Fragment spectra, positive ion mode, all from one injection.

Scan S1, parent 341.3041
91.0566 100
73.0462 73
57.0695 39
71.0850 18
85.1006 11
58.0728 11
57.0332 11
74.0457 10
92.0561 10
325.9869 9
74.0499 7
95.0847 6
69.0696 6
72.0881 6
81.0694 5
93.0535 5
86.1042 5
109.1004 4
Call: The ion is C21H41O3+. A better scan would help confirm this. Much of the strong signal is not assigned to this ion. RT = 559 s

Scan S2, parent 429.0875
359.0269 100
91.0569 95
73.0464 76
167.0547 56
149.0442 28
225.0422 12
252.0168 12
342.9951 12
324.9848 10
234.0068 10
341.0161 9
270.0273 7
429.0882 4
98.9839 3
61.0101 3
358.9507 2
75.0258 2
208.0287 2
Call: Likely siloxane background ion. Confidence 0.95. RT = 559 s

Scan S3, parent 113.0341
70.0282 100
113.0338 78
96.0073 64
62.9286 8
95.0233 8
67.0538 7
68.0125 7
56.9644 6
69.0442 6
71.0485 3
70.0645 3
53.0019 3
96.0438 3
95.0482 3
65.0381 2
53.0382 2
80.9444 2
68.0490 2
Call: [M+H]+ of C4H4N2O2; best candidate, uncertain: Uracil, O=c1cc[nH]c(=O)[nH]1. Class: Diazines. Confidence 0.61. RT = 559 s.
Possible structures for C4H4N2O2 [M+H]+ (probability): Uracil, O=c1cc[nH]c(=O)[nH]1: 0.61 | other: 0.39
Peaks: 68.0125 = C3H2NO+ | 69.0442 = C3H5N2+ | 70.0282 = C3H4NO+ | 95.0233 = C4H3N2O+ | 96.0073 = C4H2NO2+ | 113.0338 = precursor

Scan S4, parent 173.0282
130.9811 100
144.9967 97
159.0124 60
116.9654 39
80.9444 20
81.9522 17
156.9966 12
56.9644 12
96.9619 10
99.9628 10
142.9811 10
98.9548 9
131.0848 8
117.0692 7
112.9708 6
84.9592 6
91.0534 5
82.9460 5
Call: Likely inorganic or metal-containing ion. A better scan would help confirm this. Confidence 0.78. RT = 559 s

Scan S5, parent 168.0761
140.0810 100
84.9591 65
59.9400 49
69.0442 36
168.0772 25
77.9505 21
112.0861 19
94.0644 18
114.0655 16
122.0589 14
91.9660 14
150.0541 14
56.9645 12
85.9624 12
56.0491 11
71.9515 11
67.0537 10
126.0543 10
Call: Ion formula probably C7H10N3O2+. Confidence 0.74. RT = 559 s.
Peaks: 56.0491 = C3H6N+ | 67.0537 = C5H7+ | 69.0442 = C3H5N2+ | 94.0644 = C6H8N+ | 112.0861 = C5H10N3+ | 114.0655 = C4H8N3O+ | 126.0543 = C6H8NO2+ | 140.0810 = C6H10N3O+ | 168.0772 = precursor

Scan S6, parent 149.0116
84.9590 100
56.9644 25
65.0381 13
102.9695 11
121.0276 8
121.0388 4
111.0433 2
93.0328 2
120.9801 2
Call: Likely calcium adduct ion: CaC3H9O4+. A better scan would help confirm this. Confidence 0.94. RT = 560 s

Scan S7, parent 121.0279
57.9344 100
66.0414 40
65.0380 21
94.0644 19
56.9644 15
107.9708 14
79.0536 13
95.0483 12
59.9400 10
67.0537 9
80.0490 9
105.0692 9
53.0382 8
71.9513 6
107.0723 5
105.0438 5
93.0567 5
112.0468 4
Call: Ion formula probably C7H5O2+. This ion alone may not settle the call. Much of the strong signal is not assigned to this ion. RT = 560 s

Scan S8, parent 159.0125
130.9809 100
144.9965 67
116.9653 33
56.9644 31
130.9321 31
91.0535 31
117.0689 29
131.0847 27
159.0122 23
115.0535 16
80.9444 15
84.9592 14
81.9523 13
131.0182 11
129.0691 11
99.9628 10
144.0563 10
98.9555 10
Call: Precursor loses CO to 131.0182, C2H4 to 130.9809, C3H6 to 116.9653. RT = 560 s

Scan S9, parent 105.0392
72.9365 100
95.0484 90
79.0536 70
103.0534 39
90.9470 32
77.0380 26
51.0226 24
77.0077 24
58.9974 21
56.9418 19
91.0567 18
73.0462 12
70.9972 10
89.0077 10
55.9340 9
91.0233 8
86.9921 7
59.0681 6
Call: Precursor loses C2H4 to 77.0077, C2H6O to 58.9974. RT = 561 s

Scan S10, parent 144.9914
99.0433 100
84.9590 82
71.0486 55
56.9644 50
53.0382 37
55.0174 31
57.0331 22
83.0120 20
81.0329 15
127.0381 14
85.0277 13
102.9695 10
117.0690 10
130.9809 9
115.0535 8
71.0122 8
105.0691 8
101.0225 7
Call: Low-mass fragments fit 83.0120 C4H3O2+, 71.0122 C3H3O2+. RT = 561 s

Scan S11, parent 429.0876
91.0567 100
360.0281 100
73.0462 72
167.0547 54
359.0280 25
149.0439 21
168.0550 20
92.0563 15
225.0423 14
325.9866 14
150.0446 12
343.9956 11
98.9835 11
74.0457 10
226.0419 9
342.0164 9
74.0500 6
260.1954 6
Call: Likely siloxane background ion. A better scan would help confirm this. Confidence 0.93. RT = 561 s

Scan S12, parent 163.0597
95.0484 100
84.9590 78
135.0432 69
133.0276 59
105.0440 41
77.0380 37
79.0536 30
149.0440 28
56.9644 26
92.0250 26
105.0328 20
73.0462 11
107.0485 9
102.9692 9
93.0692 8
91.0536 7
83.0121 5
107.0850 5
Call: Ion formula probably C6H11O5+. RT = 562 s

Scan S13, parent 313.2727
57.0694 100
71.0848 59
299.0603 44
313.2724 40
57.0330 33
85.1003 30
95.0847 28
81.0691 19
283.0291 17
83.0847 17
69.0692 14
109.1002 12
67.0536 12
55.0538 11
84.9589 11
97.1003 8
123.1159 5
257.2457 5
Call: Tentatively the lipid MG 16:0 (C19H38O4, [M+H-H2O]+). Confidence 0.63. RT = 563 s.
Peaks: 55.0538 = C4H7+ | 57.0330 = C3H5O+ | 57.0694 = C4H9+ | 67.0536 = C5H7+ | 69.0692 = C5H9+ | 71.0848 = C5H11+ | 81.0691 = C6H9+ | 83.0847 = C6H11+ | 85.1003 = C6H13+ | 95.0847 = C7H11+ | 97.1003 = C7H13+ | 109.1002 = C8H13+ | 123.1159 = C9H15+ | 257.2457 = C16H33O2+ | 313.2724 = precursor

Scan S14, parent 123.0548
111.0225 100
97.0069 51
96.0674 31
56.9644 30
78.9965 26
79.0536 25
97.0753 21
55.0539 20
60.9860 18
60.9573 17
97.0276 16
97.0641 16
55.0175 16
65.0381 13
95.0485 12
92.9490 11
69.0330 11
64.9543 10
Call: The ion is C6H7N2O+. A better scan would help confirm this. Much of the strong signal is not assigned to this ion. RT = 563 s

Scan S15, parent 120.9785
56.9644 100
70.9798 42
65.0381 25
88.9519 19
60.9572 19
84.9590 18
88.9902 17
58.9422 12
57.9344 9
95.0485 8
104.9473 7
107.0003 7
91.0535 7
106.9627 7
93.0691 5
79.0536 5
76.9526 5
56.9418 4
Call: Precursor loses CH4O to 88.9519, C2H4O2 to 60.9572. RT = 564 s

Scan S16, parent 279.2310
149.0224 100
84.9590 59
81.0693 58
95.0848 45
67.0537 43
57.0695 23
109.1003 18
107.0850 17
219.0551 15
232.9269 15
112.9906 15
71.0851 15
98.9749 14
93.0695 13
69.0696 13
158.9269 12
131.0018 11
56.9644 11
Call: Ion formula probably C18H31O2+. RT = 564 s

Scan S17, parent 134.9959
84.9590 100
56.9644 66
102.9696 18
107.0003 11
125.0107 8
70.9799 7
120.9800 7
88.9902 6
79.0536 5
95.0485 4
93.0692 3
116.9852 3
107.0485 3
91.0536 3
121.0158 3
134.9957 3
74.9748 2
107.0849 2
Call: Likely calcium adduct ion: CaC2H7O4+. Confidence 0.78. RT = 564 s

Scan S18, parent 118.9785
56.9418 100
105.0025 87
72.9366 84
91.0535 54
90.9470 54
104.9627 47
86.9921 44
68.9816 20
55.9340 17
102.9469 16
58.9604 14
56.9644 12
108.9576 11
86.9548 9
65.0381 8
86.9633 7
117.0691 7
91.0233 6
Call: Likely iron adduct ion: FeC2H7O2+. Confidence 0.97. RT = 565 s

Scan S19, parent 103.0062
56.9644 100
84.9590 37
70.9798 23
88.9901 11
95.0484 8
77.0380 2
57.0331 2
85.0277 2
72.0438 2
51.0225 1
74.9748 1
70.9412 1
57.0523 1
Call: Likely inorganic or metal-containing ion. Confidence 0.80. RT = 565 s

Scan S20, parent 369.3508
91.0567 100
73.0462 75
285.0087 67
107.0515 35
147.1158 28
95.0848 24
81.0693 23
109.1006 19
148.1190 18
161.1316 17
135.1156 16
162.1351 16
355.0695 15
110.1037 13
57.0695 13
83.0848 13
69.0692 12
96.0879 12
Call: The ion is C27H45+. A better scan would help confirm this. Much of the strong signal is not assigned to this ion. RT = 565 s

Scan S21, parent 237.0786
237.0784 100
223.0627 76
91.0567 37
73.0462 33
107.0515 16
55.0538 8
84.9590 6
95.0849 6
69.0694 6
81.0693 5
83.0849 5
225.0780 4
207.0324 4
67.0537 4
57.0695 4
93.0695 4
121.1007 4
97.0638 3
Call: Likely siloxane background ion. Confidence 0.95. RT = 565 s

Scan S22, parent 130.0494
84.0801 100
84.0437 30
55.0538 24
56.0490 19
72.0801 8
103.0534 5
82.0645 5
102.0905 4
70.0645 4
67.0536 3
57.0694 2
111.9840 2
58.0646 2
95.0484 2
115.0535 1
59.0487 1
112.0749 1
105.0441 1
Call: C5H8NO3+; most likely C5H7NO3 as [M+H]+. No structure assigned. RT = 565 s

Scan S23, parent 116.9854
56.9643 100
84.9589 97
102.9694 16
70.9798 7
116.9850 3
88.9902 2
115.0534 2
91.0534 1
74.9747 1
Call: Likely inorganic or metal-containing ion. Confidence 0.80. RT = 565 s

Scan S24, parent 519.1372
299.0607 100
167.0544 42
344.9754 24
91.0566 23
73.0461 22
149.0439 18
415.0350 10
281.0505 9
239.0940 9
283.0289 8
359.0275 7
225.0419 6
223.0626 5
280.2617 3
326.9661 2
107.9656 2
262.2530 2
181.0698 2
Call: Likely siloxane background ion. Confidence 0.95. RT = 566 s

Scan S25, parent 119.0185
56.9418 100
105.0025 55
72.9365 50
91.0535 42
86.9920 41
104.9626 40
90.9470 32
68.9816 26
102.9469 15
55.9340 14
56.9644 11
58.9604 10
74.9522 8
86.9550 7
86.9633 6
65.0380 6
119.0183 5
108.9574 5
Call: Likely inorganic or metal-containing ion. Confidence 0.80. RT = 566 s

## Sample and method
Organism: Homo sapiens
Mass spectrometer: Orbitrap Fusion Lumos
Preparation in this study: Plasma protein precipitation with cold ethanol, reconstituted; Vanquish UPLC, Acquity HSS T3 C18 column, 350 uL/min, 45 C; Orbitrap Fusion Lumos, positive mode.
Method: C18 HSS T3, positive mode
Material: plasma (NIST SRM 1950)
Extract: cold ethanol protein precipitation
Project: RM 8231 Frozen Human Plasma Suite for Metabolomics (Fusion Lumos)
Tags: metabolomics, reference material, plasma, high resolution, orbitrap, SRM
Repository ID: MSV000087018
